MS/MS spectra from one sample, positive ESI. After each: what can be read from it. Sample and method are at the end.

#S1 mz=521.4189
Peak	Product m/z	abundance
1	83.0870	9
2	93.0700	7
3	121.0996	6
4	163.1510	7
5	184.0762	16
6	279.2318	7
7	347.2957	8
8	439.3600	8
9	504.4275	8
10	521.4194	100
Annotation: Fragments with one fitting formula: 93.0700 C7H9+. No confident formula. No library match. tR 8.9 min.

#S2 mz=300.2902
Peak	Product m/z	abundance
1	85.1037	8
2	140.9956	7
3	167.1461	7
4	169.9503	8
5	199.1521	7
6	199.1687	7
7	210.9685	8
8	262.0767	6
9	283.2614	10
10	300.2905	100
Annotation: Ion formula probably C18H38NO2+. tR 8.7 min.

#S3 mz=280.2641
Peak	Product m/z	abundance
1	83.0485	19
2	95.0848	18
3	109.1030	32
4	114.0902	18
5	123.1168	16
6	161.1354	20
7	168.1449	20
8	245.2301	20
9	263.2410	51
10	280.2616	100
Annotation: Ion formula probably C18H34NO+. tR 8.7 min.

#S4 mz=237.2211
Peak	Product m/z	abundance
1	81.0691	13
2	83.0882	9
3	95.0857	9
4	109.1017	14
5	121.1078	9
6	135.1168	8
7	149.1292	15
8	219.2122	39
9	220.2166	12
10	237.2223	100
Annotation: Fragments with one fitting formula: 135.1168 C10H15+, 95.0857 C7H11+. No confident formula. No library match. tR 9.3 min.

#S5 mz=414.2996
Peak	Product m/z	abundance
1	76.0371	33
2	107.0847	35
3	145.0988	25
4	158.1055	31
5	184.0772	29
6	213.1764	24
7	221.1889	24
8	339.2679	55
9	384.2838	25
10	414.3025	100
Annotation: Fragments with one fitting formula: 107.0847 C8H11+. No confident formula. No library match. tR 9.0 min.

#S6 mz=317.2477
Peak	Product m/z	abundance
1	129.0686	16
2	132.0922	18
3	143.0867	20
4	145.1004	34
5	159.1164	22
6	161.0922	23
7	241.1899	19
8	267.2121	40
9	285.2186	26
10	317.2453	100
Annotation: Ion formula probably C21H33O2+. tR 8.9 min.

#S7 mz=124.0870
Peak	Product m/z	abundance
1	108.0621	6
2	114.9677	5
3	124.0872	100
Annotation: Ion formula probably C6H10N3+. This scan alone may not settle the call. tR 8.8 min.

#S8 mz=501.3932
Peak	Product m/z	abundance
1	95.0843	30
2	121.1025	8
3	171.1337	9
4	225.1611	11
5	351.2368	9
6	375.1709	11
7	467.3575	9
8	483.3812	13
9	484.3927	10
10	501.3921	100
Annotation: Ion formula probably C32H53O4+. tR 9.3 min.

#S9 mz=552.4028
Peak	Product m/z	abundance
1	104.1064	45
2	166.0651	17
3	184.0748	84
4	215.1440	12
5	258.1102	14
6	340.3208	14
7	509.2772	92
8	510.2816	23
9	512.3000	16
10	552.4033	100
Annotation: C28H59NO7P+; most likely C28H58NO7P as [M+H]+. No structure assigned. tR 9.2 min.

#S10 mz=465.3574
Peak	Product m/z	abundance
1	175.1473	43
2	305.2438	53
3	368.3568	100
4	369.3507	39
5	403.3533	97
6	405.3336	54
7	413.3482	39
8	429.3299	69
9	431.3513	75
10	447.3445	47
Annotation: Ion formula probably C28H49O5+. tR 9.1 min.

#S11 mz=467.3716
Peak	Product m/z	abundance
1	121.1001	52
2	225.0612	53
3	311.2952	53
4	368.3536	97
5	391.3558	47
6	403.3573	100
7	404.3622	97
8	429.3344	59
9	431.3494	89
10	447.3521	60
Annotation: Ion formula probably C28H51O5+. This scan alone may not settle the call. tR 9.2 min.

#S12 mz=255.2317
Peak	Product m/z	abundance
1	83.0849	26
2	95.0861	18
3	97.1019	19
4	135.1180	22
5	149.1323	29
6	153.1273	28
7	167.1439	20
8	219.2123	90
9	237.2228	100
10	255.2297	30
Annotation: Composition C16H31O2+; not identified further. This scan alone may not settle the call. tR 9.3 min.

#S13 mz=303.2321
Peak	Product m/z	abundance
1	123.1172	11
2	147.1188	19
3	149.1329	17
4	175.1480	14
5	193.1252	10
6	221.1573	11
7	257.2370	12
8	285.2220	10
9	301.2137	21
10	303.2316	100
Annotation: Composition C20H31O2+; not identified further. tR 9.0 min.

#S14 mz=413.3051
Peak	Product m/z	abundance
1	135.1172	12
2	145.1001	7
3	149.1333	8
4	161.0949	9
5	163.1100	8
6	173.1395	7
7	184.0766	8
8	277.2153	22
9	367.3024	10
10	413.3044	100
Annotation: Fragments with one fitting formula: 173.1395 C7H17N4O+. No confident formula. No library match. tR 8.8 min.

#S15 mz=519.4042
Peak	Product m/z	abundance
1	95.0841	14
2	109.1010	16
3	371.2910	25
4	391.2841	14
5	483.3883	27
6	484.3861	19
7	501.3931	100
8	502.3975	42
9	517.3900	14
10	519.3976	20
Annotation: Composition C32H55O5+; not identified further. tR 9.2 min.

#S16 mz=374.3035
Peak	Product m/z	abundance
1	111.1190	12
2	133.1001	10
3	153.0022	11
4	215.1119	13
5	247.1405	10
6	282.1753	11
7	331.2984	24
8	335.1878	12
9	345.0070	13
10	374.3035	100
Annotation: Ion formula probably C22H41NNaO2+. Another ion of the same compound would help confirm this. tR 9.1 min.

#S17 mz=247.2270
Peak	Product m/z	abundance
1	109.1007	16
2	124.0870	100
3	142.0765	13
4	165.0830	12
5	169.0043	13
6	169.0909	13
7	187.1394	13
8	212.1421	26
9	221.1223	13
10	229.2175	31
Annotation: Ion formula probably C14H31O3+. Another ion of the same compound would help confirm this. tR 9.0 min.

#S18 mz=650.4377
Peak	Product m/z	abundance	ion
1	86.0959	6	C5H12N+
2	124.9972	3
3	184.0726	100	C5H15NO4P+
4	185.0797	7	C9H13O4+
5	333.2386	5
6	337.2365	3
7	341.2828	3
8	374.2348	3
9	463.3024	3
10	650.4384	48	C33H65NO9P+ (precursor)
Annotation: Tentatively the lipid PC 25:1;O (C33H64NO9P, [M+H]+). tR 8.7 min.

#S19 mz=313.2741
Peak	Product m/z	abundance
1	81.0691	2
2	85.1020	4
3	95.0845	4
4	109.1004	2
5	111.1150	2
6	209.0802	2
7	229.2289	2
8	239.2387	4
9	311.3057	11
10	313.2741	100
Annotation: Ion formula probably C19H37O3+. This scan alone may not settle the call. tR 9.4 min.

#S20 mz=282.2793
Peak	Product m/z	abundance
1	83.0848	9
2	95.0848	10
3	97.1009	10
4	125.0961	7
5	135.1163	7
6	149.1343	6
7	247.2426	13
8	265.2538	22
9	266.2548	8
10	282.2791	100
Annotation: Composition C18H36NO+; not identified further. tR 9.4 min.

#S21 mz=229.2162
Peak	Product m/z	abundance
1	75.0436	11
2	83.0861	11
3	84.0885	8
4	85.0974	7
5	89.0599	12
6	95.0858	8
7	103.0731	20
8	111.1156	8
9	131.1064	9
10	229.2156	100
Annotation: Composition C14H29O2+; not identified further. tR 9.0 min.

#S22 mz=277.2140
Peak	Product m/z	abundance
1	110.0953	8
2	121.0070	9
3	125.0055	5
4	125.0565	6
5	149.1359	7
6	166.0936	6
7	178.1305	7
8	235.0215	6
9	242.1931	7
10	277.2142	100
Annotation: Composition C16H30NaO2+; not identified further. Another ion of the same compound would help confirm this. tR 9.3 min.

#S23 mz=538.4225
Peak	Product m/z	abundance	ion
1	86.0961	12	C5H12N+
2	104.1069	83	C5H14NO+
3	124.9998	32	C2H6O4P+
4	173.0962	11	C12H13O+
5	184.0714	47
6	389.2668	11
7	517.3918	17
8	535.3918	12
9	536.4071	12
10	538.4242	100	C28H61NO6P+ (precursor)
Annotation: C28H61NO6P+; most likely C28H60NO6P as [M+H]+. No structure assigned. Likely class: Glycerophospholipids. tR 9.5 min.

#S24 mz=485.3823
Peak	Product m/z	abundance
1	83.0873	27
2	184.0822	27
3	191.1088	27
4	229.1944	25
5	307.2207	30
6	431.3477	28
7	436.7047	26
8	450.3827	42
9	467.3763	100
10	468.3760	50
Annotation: Ion formula probably C28H53O6+. This scan alone may not settle the call. Much of the strong signal is not assigned to this ion. tR 8.9 min.

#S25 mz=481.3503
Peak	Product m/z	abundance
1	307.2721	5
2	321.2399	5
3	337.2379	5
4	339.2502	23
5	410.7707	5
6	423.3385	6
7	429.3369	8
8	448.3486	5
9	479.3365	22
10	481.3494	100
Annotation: Ion formula probably C26H50NaO6+. This scan alone may not settle the call. tR 9.1 min.

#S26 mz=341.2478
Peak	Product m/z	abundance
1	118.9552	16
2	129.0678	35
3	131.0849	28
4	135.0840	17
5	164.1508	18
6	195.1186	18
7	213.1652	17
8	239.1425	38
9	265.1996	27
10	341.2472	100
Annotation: Fragments with one fitting formula: 131.0849 C10H11+. No confident formula. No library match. tR 8.6 min.

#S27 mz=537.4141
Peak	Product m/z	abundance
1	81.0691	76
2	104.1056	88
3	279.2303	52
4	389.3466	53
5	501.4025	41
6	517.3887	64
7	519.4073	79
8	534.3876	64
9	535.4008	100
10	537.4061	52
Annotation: No confident formula. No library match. tR 9.4 min.

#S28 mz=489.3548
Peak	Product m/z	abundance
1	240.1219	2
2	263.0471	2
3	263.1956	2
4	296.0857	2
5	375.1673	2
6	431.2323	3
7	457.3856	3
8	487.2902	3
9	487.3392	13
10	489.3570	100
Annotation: No confident formula. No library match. tR 9.4 min.

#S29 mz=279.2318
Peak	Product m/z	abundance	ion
1	81.0693	20	C6H9+ (loss of C12H22O2)
2	95.0849	30	C7H11+ (loss of C11H20O2)
3	109.1007	31	C8H13+ (loss of C10H18O2)
4	123.1161	17	C9H15+ (loss of C9H16O2)
5	137.1332	9
6	209.1546	4
7	223.1702	6
8	243.2136	4
9	261.2188	6
10	279.2315	100	C18H31O2+ (precursor)
Annotation: Composition C18H31O2+; not identified further. This scan alone may not settle the call. tR 9.0 min.

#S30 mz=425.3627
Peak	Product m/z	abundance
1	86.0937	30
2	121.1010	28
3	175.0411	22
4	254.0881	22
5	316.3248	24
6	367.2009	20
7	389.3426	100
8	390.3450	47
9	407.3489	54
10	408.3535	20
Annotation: Ion formula probably C26H49O4+. Much of the strong signal is not assigned to this ion. tR 9.1 min.

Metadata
Species: Homo sapiens
MS platform: maXis 4G
Preparation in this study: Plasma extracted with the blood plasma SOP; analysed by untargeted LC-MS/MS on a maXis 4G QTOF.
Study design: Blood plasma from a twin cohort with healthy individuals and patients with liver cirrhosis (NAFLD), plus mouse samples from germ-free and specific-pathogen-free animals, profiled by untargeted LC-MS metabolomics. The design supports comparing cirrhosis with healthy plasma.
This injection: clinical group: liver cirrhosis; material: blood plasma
Dataset: Nobel twin study blood plasma
MassIVE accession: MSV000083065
